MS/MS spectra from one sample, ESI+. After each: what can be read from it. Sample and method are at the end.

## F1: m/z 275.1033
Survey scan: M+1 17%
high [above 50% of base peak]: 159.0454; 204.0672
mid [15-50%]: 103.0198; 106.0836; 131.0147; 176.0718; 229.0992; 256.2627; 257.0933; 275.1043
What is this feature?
Tentative formulas, best first: C11H19N2O4S+ (score 0.64, explains 58%). If right, neutral C11H18N2O4S, [M+H]+. Under C11H19N2O4S+: peaks explained: 257.0933 C11H17N2O3S+, 204.0672 C8H14NO3S+, 176.0718 C7H14NO2S+, 159.0454 C7H11O2S+, 131.0147 C5H7O2S+, 103.0198 C4H7OS+. RT = 1191 s Collision energy 20.

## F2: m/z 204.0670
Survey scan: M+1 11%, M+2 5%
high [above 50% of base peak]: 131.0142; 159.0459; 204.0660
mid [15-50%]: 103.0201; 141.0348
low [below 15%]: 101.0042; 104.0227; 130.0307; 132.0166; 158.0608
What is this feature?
Neutral losses: CH3NO to 159.0459, CH2O2 to 158.0608. RT = 1208 s Collision energy 14.

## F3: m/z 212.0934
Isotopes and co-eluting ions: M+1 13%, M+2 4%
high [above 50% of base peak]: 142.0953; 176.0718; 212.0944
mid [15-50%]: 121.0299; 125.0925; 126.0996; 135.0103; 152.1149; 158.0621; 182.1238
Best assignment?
Neutral losses: 2 H2O to 176.0718, 3 H2O to 158.0621, C3H9NO2 to 121.0299. RT = 1226 s Collision energy 14.5.

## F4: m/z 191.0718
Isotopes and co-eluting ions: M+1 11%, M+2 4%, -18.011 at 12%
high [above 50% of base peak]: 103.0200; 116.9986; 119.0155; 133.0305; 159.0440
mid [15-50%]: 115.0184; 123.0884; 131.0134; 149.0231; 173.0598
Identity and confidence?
Neutral losses: H2O to 173.0598. RT = 1218 s Collision energy 13.

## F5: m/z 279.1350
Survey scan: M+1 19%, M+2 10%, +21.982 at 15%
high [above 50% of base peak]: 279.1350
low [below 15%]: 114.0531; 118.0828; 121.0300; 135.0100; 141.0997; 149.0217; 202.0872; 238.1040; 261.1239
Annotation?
Tentative formulas, best first: C11H23N2O4S+ (score 0.71, explains 45%). If right, neutral C11H22N2O4S, [M+H]+. Under C11H23N2O4S+: assigned ions: 261.1239 C11H21N2O3S+, 202.0872 C9H16NO2S+, 149.0217 C8H5O3+, 141.0997 C7H13N2O+, 135.0100 C4H7O3S+, 121.0300 C4H9O2S+, 114.0531 C5H8NO2+. Neutral losses: H2O to 261.1239. RT = 1187 s Collision energy 20.

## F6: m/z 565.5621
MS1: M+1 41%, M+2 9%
high [above 50% of base peak]: 282.2770 [C18H36NO+]; 310.3077 [C20H40NO+]
low [below 15%]: 281.2926 [C18H37N2+]; 283.2784; 309.3219
What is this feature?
Likely N-[2-(hexadecanoylamino)ethyl]octadecanamide, CCCCCCCCCCCCCCCCCC(=O)NCCNC(=O)CCCCCCCCCCCCCCC or a close isomer (C36H72N2O2, [M+H]+). (p = 0.72). RT = 1177 s Collision energy 43.
Structure candidates for C36H72N2O2 [M+H]+, most likely first: 0.72 N-[2-(hexadecanoylamino)ethyl]octadecanamide, CCCCCCCCCCCCCCCCCC(=O)NCCNC(=O)CCCCCCCCCCCCCCC | 0.28 something else

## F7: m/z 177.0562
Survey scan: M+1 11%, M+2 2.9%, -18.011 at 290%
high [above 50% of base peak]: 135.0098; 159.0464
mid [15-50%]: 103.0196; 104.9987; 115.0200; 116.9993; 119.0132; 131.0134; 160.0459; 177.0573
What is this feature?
Probably not a sample metabolite as such: aluminium adduct ion, AlC5H12NO4+. (p = 0.73). RT = 1188 s Collision energy 11.7.

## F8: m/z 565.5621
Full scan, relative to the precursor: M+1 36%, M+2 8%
high [above 50% of base peak]: 282.2770 [C18H36NO+]; 310.3079 [C20H40NO+]
low [below 15%]: 281.2939; 309.3222 [C20H41N2+]; 311.3115
What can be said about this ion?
[M+H]+ of C36H72N2O2; a weak lead is N-[2-(hexadecanoylamino)ethyl]octadecanamide, CCCCCCCCCCCCCCCCCC(=O)NCCNC(=O)CCCCCCCCCCCCCCC or something close to it. This scan alone may not settle the call. (p = 0.61). RT = 1212 s Collision energy 43.
Structure candidates for C36H72N2O2 [M+H]+, most likely first: 0.61 N-[2-(hexadecanoylamino)ethyl]octadecanamide, CCCCCCCCCCCCCCCCCC(=O)NCCNC(=O)CCCCCCCCCCCCCCC | 0.39 something else

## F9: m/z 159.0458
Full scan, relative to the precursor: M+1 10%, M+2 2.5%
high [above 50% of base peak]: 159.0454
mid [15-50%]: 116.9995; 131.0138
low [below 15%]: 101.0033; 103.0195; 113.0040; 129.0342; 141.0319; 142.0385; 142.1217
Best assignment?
Neutral losses: C2H4 to 131.0138, CH2O to 129.0342, C3H6 to 116.9995, C2H6O to 113.0040. RT = 1202 s Collision energy 10.

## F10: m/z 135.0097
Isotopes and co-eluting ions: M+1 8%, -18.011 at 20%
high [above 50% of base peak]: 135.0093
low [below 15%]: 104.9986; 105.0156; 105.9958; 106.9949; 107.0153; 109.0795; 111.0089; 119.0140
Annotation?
Neutral losses: CO to 107.0153, CH2O to 104.9986. RT = 1176 s Collision energy 8.

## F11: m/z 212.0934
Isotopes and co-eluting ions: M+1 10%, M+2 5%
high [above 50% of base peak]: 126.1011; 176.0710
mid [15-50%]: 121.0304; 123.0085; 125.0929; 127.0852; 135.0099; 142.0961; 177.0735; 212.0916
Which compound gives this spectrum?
Neutral losses: 2 H2O to 176.0710, C3H9NO2 to 121.0304. Small ions: 126.1011 C6H12N3+. RT = 1191 s Collision energy 14.5.

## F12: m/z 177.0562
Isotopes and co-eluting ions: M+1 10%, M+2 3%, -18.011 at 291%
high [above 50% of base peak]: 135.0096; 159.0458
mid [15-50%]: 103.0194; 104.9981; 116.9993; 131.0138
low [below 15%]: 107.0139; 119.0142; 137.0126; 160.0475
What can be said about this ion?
Probably not a sample metabolite as such: aluminium adduct ion, AlC5H12NO4+. (p = 0.73). RT = 1224 s Collision energy 11.7.

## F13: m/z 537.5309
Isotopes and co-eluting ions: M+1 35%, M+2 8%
high [above 50% of base peak]: 282.2770 [C18H36NO+]
low [below 15%]: 281.2912 [C18H37N2+]; 283.2800
Identity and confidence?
[M+H]+ of C34H68N2O2; a weak lead is N-[2-(hexadecanoylamino)ethyl]hexadecanamide, CCCCCCCCCCCCCCCC(=O)NCCNC(=O)CCCCCCCCCCCCCCC or something close to it. Class: Fatty Acyls. (p = 0.67). RT = 1203 s Collision energy 41.
Structure candidates for C34H68N2O2 [M+H]+, most likely first: 0.67 N-[2-(hexadecanoylamino)ethyl]hexadecanamide, CCCCCCCCCCCCCCCC(=O)NCCNC(=O)CCCCCCCCCCCCCCC | 0.33 something else

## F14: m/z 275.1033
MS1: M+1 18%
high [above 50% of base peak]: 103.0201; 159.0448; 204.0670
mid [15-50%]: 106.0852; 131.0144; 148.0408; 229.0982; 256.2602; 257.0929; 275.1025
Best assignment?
Neutral losses: H2O to 257.0929, CH2O2 to 229.0982. Small ions: 106.0852 C4H12NO2+. RT = 1217 s Collision energy 20.

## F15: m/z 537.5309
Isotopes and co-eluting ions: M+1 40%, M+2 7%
high [above 50% of base peak]: 282.2768 [C18H36NO+]
low [below 15%]: 281.2927 [C18H37N2+]; 283.2801
What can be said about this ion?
[M+H]+ of C34H68N2O2; a weak lead is N-[2-(hexadecanoylamino)ethyl]hexadecanamide, CCCCCCCCCCCCCCCC(=O)NCCNC(=O)CCCCCCCCCCCCCCC or something close to it. Class: Fatty Acyls. (p = 0.65). RT = 1176 s Collision energy 41.
Structure candidates for C34H68N2O2 [M+H]+, most likely first: 0.65 N-[2-(hexadecanoylamino)ethyl]hexadecanamide, CCCCCCCCCCCCCCCC(=O)NCCNC(=O)CCCCCCCCCCCCCCC | 0.35 something else

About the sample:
Source: Homo sapiens
Instrument: Agilent 6550 QTOF
Sample: material: follicular fluid; method: HILIC positive mode; clinical group: unexplained infertility; fertility status: UI; sample source: Follicular fluid
Study: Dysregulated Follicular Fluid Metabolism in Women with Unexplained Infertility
